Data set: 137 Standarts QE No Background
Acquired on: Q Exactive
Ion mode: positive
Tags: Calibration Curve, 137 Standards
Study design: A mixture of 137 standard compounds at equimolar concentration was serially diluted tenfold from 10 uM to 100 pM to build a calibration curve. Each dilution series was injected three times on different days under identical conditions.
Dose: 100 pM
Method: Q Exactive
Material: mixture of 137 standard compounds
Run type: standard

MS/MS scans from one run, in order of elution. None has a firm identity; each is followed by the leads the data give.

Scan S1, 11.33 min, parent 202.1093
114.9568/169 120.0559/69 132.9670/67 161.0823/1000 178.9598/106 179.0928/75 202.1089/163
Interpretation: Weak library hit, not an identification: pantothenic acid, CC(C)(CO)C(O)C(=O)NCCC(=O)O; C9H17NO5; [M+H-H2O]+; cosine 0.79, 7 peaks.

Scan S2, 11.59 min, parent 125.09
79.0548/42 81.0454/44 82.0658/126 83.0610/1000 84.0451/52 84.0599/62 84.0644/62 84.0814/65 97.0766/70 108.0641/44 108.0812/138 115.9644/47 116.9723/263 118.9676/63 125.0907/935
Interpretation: Ion formula probably C6H10N3+. What was isolated is the M+1 isotope of that ion.

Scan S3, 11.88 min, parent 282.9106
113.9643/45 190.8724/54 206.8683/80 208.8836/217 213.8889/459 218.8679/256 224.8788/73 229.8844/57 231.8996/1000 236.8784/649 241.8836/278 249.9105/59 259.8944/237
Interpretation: Reads as inorganic or metal-containing ion.

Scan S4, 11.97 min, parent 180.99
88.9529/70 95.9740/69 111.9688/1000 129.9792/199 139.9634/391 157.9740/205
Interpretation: Reads as inorganic or metal-containing ion.

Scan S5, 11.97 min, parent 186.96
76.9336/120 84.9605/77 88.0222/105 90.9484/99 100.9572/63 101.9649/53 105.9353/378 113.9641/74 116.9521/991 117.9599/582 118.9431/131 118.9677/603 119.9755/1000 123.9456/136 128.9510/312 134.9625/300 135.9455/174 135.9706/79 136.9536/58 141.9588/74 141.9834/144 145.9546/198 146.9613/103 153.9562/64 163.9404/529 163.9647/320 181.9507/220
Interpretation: Reads as inorganic or metal-containing ion.
